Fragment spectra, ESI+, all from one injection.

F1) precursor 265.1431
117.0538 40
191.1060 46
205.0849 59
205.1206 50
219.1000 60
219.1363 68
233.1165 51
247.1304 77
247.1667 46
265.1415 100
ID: Likely formula C15H20O4 ([M+H]+, ion C15H21O4+). Confidence 0.84. RT = 0.4 min.
Peak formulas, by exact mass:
265.1415: C15H21O4+ precursor
233.1165: C14H17O3+
219.1363: C14H19O2+
219.1000: C13H15O3+
205.1206: C13H17O2+
205.0849: C12H13O3+
191.1060: C12H15O2+
117.0538: C5H9O3+

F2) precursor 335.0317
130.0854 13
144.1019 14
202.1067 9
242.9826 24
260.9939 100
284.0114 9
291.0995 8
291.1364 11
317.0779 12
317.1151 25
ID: Best ion formula, uncertain: C16H12ClO6+. Confidence 0.58. RT = 0.6 min.
Peak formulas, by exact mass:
260.9939: C13H6ClO4+

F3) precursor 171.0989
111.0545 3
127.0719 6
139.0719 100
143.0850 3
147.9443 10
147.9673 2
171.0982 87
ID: Likely formula C5H10N6O ([M+H]+, ion C5H11N6O+). This spectrum alone may not be enough to confirm it. Confidence 0.70. RT = 0.8 min.
Candidates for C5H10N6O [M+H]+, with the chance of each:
33% 2-N-(methoxymethyl)-1,3,5-triazine-2,4,6-triamine, COCNc1nc(N)nc(N)n1
67% something else

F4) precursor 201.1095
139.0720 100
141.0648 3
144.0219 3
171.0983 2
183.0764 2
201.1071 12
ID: Unknown. RT = 0.9 min

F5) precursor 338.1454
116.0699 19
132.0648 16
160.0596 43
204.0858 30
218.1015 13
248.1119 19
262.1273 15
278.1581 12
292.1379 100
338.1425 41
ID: Likely formula C13H23NO9 ([M+H]+, ion C13H24NO9+). Class: Carboxylic acids and derivatives. Confidence 0.84. RT = 1.4 min.
Peak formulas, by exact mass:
338.1425: C13H24NO9+ precursor
292.1379: C12H22NO7+
262.1273: C11H20NO6+
248.1119: C10H18NO6+
218.1015: C9H16NO5+
204.0858: C8H14NO5+
160.0596: C6H10NO4+
132.0648: C5H10NO3+
116.0699: C5H10NO2+

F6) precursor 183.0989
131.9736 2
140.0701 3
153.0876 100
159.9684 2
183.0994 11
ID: Best ion formula, uncertain: C6H11N6O+. This spectrum alone may not be enough to confirm it. Confidence 0.55. RT = 1.5 min

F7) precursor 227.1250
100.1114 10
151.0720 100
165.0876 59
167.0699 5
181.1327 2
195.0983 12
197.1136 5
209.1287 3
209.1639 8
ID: Losses from the precursor: CH4O to 195.0983. RT = 2.7 min

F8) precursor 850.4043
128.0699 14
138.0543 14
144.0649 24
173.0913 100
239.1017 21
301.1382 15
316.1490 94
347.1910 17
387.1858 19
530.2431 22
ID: Likely formula C35H59N7O17 ([M+H]+, ion C35H60N7O17+). Class: Carboxylic acids and derivatives. Confidence 0.90. RT = 2.7 min.
Peak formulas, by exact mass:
530.2431: C22H36N5O10+
387.1858: C16H27N4O7+
347.1910: C14H27N4O6+
239.1017: C11H15N2O4+
173.0913: C7H13N2O3+
144.0649: C6H10NO3+
138.0543: C7H8NO2+
128.0699: C6H10NO2+

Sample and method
Source given for the study: environmental samples
MS platform: LTQ Orbitrap Elite
Material: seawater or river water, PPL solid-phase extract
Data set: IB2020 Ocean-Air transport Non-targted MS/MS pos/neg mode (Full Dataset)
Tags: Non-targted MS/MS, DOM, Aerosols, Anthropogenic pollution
